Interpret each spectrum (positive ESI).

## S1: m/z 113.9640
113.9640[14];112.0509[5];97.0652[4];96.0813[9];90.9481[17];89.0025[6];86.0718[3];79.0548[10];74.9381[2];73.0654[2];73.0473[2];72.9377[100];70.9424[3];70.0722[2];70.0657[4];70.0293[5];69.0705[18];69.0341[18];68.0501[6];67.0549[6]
Likely iron adduct ion: FeC2H4NO+. This scan alone may not settle the call. Confidence 0.95. RT = 2.0 min

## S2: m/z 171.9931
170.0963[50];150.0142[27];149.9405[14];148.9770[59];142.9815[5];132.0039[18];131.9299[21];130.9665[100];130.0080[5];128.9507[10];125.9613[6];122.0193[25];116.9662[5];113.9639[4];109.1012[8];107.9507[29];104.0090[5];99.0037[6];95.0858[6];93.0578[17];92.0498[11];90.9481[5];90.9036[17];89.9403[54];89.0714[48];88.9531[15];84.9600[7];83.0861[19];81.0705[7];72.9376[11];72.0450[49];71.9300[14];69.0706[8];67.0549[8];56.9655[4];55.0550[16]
Reads as inorganic or metal-containing ion. This scan alone may not settle the call. Confidence 0.78. RT = 2.0 min

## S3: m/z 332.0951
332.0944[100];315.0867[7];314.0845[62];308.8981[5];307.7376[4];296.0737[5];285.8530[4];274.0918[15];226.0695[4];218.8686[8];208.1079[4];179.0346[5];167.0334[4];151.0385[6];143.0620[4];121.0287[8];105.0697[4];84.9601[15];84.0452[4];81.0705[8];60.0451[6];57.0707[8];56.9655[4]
Likely N-acetylneuraminate, CC(=O)NC1C(O)CC(O)(C(=O)O)OC1C(O)C(O)CO (C11H19NO9, [M+Na]+). Confidence 0.78. RT = 2.0 min.
Peak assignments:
- m/z 332.0944 C11H19NNaO9+ (precursor)
- m/z 314.0845 C11H17NNaO8+ (H2O lost)
- m/z 226.0695 C8H13NNaO5+ (C3H6O4 lost)
- m/z 179.0346 C9H7O4+ (C2H12NNaO5 lost)
- m/z 151.0385 C8H7O3+ (C3H12NNaO6 lost)
- m/z 121.0287 C7H5O2+
- m/z 105.0697 C8H9+
- m/z 84.0452 C4H6NO+
- m/z 81.0705 C6H9+
- m/z 60.0451 C2H6NO+
- m/z 57.0707 C4H9+
Possible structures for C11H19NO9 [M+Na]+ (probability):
- N-acetylneuraminate, CC(=O)NC1C(O)CC(O)(C(=O)O)OC1C(O)C(O)CO 78%
- other 22%

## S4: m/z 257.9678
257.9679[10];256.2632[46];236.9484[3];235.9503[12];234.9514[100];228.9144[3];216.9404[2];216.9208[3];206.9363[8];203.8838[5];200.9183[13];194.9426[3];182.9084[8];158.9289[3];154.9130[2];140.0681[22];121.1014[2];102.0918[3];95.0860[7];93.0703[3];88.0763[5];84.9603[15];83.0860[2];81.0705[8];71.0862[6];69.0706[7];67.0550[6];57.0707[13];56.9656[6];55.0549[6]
Small ions: 57.0707 C4H9+, 55.0549 C4H7+. No formula scored well. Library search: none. RT = 2.0 min

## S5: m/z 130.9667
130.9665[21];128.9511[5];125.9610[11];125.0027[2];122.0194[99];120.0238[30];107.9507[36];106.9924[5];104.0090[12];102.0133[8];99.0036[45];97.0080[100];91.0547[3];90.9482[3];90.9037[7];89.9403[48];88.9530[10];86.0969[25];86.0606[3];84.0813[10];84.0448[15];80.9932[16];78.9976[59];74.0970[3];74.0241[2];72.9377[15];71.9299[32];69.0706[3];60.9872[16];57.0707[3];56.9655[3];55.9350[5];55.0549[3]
Likely iron adduct ion: FeC2H5NO2+. This scan alone may not settle the call. Confidence 0.95. RT = 2.0 min

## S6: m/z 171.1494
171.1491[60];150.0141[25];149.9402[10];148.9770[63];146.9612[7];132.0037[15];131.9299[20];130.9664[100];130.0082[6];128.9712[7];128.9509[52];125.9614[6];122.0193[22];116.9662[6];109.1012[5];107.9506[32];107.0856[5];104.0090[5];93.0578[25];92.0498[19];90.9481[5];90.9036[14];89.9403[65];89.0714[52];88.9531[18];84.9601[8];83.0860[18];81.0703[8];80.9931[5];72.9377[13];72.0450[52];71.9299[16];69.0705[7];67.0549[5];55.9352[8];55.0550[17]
Best ion formula, uncertain: C9H19N2O+. This scan alone may not settle the call. Some main peaks are unassigned, so the spectrum may be mixed. RT = 2.0 min

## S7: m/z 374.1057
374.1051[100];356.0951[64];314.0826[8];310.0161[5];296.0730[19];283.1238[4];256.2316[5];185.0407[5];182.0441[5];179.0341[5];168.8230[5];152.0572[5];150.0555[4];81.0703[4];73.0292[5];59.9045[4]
[M+Na]+ of C13H21NO10; a weak lead is CC(=O)NC1C(O)CC(O)(C(=O)O)OC1C(O)C(CO)OC(C)=O or something close to it. Confidence 0.51. RT = 2.0 min.
Peak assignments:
- m/z 374.1051 C13H21NNaO10+ (precursor)
- m/z 356.0951 C13H19NNaO9+ (H2O lost)
- m/z 179.0341 C9H7O4+ (C4H14NNaO6 lost)
- m/z 150.0555 C8H8NO2+
- m/z 81.0703 C6H9+
- m/z 73.0292 C3H5O2+
Possible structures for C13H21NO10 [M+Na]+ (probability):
- N-Acetyl-9-O-acetylneuraminic acid, CC(=O)NC1C(O)CC(O)(C(=O)O)OC1C(O)C(O)COC(C)=O 30%
- 7-O-Acetyl-N-acetylneuraminic acid, CC(=O)NC1C(O)CC(O)(C(=O)O)OC1C(OC(C)=O)C(O)CO 13%
- CC(=O)NC1C(OC(C)=O)CC(O)(C(=O)O)OC1C(O)C(O)CO 6%
- CC(=O)NC1C(O)CC(O)(C(=O)O)OC1C(O)C(CO)OC(C)=O 6%
- other 45%

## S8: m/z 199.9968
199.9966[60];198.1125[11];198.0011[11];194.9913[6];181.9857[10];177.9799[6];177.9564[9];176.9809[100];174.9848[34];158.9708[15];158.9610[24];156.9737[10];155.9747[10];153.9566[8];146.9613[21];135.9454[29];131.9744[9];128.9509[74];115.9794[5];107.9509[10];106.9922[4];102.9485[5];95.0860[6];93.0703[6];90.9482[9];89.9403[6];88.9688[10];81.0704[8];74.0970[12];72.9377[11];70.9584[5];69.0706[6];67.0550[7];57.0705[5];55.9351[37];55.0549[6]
Reads as inorganic or metal-containing ion. Confidence 0.80. RT = 2.0 min

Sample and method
Organism or sample type: Mus musculus
Instrument: Q Exactive
Study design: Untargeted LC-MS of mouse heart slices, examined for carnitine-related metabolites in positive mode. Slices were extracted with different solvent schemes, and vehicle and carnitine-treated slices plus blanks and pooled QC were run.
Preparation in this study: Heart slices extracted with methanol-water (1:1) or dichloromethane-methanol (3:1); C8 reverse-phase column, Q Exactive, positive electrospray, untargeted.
Material: heart slices
Latitude and longitude as deposited: 35.19 N, 97.44 W
Method: C8 column, positive mode, Q Exactive
Extract: methanol-water (1:1)
Data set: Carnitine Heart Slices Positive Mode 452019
